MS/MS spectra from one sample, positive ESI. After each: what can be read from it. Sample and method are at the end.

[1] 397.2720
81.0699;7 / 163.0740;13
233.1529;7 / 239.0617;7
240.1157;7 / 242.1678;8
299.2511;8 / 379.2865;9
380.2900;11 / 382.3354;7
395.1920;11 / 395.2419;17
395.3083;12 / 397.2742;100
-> The ion is C24H38NaO3+. This ion alone may not settle the call. Eluted at 375 s.

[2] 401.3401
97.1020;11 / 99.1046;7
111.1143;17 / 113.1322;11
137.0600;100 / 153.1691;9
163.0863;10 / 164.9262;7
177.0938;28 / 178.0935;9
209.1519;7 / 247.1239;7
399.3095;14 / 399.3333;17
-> Tentative composition C27H45O2+. This scan alone may not settle the call. Eluted at 449 s.
Annotated peaks: 97.1020: C7H13+; 113.1322: C8H17+; 137.0600: C8H9O2+

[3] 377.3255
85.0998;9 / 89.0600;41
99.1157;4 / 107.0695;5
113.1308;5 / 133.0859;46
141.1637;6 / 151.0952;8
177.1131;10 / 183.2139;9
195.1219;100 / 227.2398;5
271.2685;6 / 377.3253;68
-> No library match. No confident formula. Low-mass fragments fit 141.1637 C10H21+, 133.0859 C6H13O3+, 89.0600 C4H9O2+. Eluted at 408 s.

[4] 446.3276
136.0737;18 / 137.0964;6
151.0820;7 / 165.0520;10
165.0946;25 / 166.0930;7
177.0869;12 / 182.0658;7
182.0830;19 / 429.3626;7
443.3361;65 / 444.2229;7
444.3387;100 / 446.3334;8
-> Tentative composition C27H44NO4+. Some main peaks are unassigned, so the spectrum may be mixed. Eluted at 412 s.

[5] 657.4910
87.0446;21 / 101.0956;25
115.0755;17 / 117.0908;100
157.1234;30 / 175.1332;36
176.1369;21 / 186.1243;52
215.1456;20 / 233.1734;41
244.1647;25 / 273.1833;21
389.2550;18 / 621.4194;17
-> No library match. No confident formula. Low-mass fragments fit 115.0755 C6H11O2+, 87.0446 C4H7O2+. Eluted at 470 s.

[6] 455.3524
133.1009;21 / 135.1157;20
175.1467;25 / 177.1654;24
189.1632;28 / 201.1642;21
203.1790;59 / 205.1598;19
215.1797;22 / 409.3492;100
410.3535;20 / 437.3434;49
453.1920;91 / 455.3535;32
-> The ion is C30H47O3+. Eluted at 355 s.

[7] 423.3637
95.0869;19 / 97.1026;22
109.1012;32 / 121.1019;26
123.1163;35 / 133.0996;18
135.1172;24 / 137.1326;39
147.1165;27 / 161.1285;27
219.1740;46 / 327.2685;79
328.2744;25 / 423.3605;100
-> Tentative composition C30H47O+. Eluted at 500 s.

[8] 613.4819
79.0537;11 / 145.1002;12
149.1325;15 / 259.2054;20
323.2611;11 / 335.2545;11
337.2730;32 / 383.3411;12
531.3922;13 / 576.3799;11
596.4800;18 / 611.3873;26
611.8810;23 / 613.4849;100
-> Tentative composition C39H65O5+. Eluted at 490 s.

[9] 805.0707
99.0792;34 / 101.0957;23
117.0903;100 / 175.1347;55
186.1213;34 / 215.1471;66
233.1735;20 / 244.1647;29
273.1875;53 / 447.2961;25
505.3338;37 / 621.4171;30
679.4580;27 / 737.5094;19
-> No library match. No confident formula. Eluted at 523 s.

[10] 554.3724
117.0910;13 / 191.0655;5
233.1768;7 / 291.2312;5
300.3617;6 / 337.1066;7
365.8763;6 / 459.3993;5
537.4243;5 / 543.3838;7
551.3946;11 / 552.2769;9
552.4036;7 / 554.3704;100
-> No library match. No confident formula. Low-mass fragments fit 117.0910 C6H13O2+. Eluted at 418 s.

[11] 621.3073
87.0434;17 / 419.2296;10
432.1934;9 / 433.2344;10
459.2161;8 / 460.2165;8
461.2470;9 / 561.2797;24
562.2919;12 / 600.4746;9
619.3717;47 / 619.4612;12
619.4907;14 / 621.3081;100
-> Tentative composition C37H41N4O5+. This scan alone may not settle the call. Eluted at 494 s.

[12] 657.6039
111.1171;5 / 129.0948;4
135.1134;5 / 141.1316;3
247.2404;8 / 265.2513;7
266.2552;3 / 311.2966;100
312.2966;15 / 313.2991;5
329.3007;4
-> Tentative composition C40H81O6+. This ion alone may not settle the call. Eluted at 454 s.

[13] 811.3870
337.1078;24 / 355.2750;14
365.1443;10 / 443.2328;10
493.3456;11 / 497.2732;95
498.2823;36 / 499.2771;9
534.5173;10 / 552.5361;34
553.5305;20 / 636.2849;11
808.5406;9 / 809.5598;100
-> Tentative composition C42H60NaO14+. This scan alone may not settle the call. Eluted at 410 s.

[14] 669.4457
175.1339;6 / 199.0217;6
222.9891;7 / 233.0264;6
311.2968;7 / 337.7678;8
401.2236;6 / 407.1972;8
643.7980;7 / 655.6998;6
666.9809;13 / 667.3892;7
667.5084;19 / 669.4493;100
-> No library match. No confident formula. Eluted at 475 s.

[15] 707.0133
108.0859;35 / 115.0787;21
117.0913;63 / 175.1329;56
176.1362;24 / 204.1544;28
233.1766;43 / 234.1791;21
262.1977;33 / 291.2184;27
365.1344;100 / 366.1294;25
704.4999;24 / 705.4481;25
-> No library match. No confident formula. Low-mass fragments fit 117.0913 C6H13O2+. Eluted at 494 s.

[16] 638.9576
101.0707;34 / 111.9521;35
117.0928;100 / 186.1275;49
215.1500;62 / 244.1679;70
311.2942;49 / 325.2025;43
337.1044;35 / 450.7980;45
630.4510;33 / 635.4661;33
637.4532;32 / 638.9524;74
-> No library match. No confident formula. Low-mass fragments fit 101.0707 C4H9N2O+. Eluted at 456 s.

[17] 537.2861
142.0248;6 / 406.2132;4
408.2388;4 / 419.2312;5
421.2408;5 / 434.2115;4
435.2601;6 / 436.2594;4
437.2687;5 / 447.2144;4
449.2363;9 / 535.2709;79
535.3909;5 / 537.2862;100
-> Tentative composition C33H37N4O3+. Eluted at 455 s.

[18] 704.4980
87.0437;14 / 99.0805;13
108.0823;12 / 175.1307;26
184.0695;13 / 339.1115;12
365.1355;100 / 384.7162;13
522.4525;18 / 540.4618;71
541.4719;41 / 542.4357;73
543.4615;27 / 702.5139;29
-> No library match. No confident formula. Low-mass fragments fit 99.0805 C6H11O+, 87.0437 C4H7O2+. Eluted at 470 s.

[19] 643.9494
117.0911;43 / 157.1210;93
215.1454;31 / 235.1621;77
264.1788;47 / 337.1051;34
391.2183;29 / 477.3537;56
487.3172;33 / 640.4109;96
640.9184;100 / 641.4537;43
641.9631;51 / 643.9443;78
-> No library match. No confident formula. Low-mass fragments fit 117.0911 C6H13O2+. Eluted at 518 s.

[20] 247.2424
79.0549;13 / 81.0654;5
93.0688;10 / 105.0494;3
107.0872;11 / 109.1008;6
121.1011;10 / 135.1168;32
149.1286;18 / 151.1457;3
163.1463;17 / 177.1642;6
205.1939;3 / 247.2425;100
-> The ion is C18H31+. This ion alone may not settle the call. Eluted at 383 s.

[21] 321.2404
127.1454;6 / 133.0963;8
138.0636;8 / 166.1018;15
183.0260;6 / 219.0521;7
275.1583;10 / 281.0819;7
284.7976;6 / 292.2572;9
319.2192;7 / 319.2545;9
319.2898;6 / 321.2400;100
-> The ion is C18H34NaO3+. This ion alone may not settle the call. Eluted at 425 s.

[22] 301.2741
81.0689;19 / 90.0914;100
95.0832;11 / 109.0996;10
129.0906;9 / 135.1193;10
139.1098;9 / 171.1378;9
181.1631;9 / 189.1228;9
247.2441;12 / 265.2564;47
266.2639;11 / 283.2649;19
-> The ion is C18H37O3+. Eluted at 382 s.

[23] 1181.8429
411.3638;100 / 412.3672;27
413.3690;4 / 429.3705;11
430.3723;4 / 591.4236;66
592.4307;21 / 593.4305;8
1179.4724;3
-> The ion is C70H117O14+. Eluted at 428 s.

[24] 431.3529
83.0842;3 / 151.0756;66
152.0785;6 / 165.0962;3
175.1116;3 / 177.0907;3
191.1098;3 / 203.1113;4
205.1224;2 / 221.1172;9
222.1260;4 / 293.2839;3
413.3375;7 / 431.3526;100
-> C28H47O3+; most likely C28H46O3 as [M+H]+. No structure assigned. Likely class: Prenol lipids. Eluted at 399 s.
Annotated peaks: 151.0756: C9H11O2+; 175.1116: C12H15O+; 177.0907: C11H13O2+; 221.1172: C13H17O3+; 293.2839: C20H37O+; 431.3526: C28H47O3+ (precursor)
Ranked candidates for C28H46O3 [M+H]+: 0.08 Cc1c(O)cc2c(c1C)OC(C)(C(=O)CCC(C)CCCC(C)CCCC(C)C)CC2 (in silico); 0.04 Cc1c(O)cc2c(c1C)OC(C)(CCCC(C)CCCC(C)CCCC(C)C)CC2=O; 0.88 other

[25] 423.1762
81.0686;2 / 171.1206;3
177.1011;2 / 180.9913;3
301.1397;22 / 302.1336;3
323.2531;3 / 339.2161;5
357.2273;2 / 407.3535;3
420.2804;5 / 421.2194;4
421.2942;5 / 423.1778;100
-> Tentative composition C23H28NaO6+. This scan alone may not settle the call. Eluted at 379 s.

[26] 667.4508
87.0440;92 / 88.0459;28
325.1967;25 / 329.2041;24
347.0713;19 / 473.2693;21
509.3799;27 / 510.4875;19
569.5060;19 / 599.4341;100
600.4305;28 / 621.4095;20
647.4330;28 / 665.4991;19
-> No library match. No confident formula. Neutral losses: C2H6O to 621.4095. Low-mass fragments fit 87.0440 C4H7O2+. Eluted at 495 s.

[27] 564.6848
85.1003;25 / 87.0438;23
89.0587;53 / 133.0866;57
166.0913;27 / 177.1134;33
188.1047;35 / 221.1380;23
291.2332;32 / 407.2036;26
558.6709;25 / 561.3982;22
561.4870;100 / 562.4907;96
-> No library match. No confident formula. Low-mass fragments fit 133.0866 C6H13O3+, 87.0438 C4H7O2+. Eluted at 365 s.

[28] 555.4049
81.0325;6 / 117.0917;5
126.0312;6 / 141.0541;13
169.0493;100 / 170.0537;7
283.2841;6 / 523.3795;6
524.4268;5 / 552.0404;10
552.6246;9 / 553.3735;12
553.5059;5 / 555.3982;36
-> Tentative composition C35H55O5+. This scan alone may not settle the call. Eluted at 521 s.
Annotated peaks: 117.0917: C6H13O2+; 141.0541: C7H9O3+; 169.0493: C8H9O4+; 523.3795: C34H51O4+

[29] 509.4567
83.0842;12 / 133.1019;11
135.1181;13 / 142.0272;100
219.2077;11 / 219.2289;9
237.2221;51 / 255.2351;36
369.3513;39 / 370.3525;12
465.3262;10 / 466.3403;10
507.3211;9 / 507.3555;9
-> Tentative composition C32H61O4+. Eluted at 422 s.

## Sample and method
Organism or sample type: Homo sapiens
Acquired on: maXis
Material: feces
Data set: Danone fermentation study
MassIVE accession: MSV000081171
